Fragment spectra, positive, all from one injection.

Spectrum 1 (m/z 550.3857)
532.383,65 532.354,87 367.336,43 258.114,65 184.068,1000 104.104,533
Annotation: The ion is C28H57NO7P+. This scan alone may not settle the call. Much of the strong signal is not assigned to this ion. tR 3.0 min.

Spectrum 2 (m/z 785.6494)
767.539,43 634.510,43 [C35H73NO6P+] 634.454,43 184.074,1000
Annotation: Likely formula C45H89N2O6P ([M+H]+, ion C45H90N2O6P+). Likely class: Sphingolipids. (p = 0.84). tR 3.0 min.

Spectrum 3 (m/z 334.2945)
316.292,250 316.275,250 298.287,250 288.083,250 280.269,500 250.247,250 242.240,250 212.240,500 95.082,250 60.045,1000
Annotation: Tentative composition C18H40NO4+. This scan alone may not settle the call. Much of the strong signal is not assigned to this ion. tR 3.0 min.

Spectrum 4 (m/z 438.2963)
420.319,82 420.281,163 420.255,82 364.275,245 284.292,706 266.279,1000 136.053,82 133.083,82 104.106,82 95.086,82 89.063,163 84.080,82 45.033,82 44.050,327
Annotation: The ion is C21H45NO6P+. tR 3.0 min.

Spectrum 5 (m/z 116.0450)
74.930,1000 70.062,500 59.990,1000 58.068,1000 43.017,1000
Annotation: Tentative composition C3H6N3O2+. Possibly formed in the source. Much of the strong signal is not assigned to this ion. tR 3.0 min.

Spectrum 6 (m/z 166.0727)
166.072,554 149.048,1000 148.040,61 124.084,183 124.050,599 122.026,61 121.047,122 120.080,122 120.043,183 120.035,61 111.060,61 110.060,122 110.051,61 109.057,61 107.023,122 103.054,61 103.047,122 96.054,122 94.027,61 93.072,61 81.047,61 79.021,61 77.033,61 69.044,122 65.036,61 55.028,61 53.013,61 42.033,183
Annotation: Small ions: 69.044 C3H5N2+, 55.028 C2H3N2+, 53.013 C2HN2+, 42.033 C2H4N+. tR 3.0 min.

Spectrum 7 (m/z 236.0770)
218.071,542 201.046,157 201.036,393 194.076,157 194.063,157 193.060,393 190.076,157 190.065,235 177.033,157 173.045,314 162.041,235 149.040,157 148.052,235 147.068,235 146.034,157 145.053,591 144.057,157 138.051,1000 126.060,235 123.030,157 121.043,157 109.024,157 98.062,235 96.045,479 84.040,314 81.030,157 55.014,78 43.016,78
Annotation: Tentative composition C9H10N5O3+. This scan alone may not settle the call. Much of the strong signal is not assigned to this ion. tR 3.0 min.

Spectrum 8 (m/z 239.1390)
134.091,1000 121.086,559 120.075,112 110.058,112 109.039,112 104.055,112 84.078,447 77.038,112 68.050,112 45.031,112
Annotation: Tentative composition C10H24O4P+. Possibly formed in the source. Much of the strong signal is not assigned to this ion. tR 3.0 min.

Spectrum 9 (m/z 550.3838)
532.371,117 [C28H55NO6P+ (H2O lost)] 266.093,59 [C13H17NO3P+] 184.074,1000 104.104,590
Annotation: Likely the lipid LPC 20:1 (C28H56NO7P, [M+H]+). (p = 0.87). tR 3.0 min.

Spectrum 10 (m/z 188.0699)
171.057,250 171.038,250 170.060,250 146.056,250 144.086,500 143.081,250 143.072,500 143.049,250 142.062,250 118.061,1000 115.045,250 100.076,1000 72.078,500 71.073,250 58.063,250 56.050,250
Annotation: The ion is C11H10NO2+. Much of the strong signal is not assigned to this ion. tR 3.0 min.

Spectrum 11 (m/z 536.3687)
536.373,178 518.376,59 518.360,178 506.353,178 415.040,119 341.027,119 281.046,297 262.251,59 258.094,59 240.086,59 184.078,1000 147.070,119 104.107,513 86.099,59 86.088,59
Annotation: Tentative composition C27H55NO7P+. This scan alone may not settle the call. tR 3.0 min.

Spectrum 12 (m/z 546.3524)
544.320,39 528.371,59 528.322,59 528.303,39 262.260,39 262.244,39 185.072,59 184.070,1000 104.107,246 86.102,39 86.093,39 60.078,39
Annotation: Tentative composition C28H53NO7P+. This spectrum alone may not be enough to confirm it. tR 3.0 min.

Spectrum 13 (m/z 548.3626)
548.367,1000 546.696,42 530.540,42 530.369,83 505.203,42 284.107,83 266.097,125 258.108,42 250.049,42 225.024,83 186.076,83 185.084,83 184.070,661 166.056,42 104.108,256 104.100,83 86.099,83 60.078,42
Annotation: Tentative composition C28H53NO7P+. What was isolated is the M+2 isotope of that ion. tR 3.0 min.

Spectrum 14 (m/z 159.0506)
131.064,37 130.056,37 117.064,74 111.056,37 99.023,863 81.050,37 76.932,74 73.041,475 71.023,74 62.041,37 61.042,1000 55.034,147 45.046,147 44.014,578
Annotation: The ion is C4H7N4O3+. This scan alone may not settle the call. Much of the strong signal is not assigned to this ion. tR 3.0 min.

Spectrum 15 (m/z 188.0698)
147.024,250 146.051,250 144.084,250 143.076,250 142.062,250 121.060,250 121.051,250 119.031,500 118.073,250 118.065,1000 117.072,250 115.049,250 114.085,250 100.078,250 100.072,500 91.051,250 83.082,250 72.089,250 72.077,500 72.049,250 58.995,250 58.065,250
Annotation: The ion is C11H10NO2+. This scan alone may not settle the call. Much of the strong signal is not assigned to this ion. tR 3.0 min.

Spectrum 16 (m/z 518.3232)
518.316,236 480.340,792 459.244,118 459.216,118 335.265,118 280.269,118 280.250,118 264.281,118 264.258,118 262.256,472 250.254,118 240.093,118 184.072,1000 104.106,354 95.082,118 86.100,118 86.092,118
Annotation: The ion is C24H50NNaO7P+. This ion alone may not settle the call. tR 3.0 min.

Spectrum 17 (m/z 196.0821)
196.080,111 [C7H10N5O2+ (precursor)] 181.059,1000 180.056,37 180.043,74 178.056,37 165.074,37 165.062,74 153.055,111 152.057,467 [C5H6N5O+ (C2H4O lost)] 135.020,37 120.046,74 98.053,37 45.034,37
Annotation: Likely formula C7H9N5O2 ([M+H]+, ion C7H10N5O2+). This scan alone may not settle the call. (p = 0.74). tR 3.0 min.

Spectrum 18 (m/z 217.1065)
173.070,333 171.057,333 155.070,1000 [C8H11O3+ (C2H6O2 lost)] 111.044,1000 [C6H7O2+] 111.035,333 101.053,333 99.046,333 97.070,333 89.022,333 83.048,667 [C5H7O+] 55.055,1000 [C4H7+] 45.036,333
Annotation: Tentative composition C10H17O5+. (p = 0.55). tR 3.0 min.
Chance of each structure for C10H16O5 [M+H]+: Lactone G (AA-DEG), O=C1CCCCC(=O)OCCOCCO1 (0.13); other (0.87)

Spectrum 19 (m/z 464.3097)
452.320,269 452.302,135 446.303,673 [C23H45NO5P+ (H2O lost)] 446.279,135 390.288,269 343.005,135 310.330,269 310.308,673 [C20H40NO+] 292.299,1000 [C20H38N+] 184.078,269 86.095,135 80.946,135 44.052,404
Annotation: Likely the lipid LPE O-18:2 (C23H46NO6P, [M+H]+). (p = 0.75). tR 3.0 min.

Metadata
Sample origin: Homo sapiens
Instrument: ABI Sciex 6600 TripleTOF
Strain: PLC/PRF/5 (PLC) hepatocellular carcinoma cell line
Genotype: wild type
Material: Cultured cells
Sample: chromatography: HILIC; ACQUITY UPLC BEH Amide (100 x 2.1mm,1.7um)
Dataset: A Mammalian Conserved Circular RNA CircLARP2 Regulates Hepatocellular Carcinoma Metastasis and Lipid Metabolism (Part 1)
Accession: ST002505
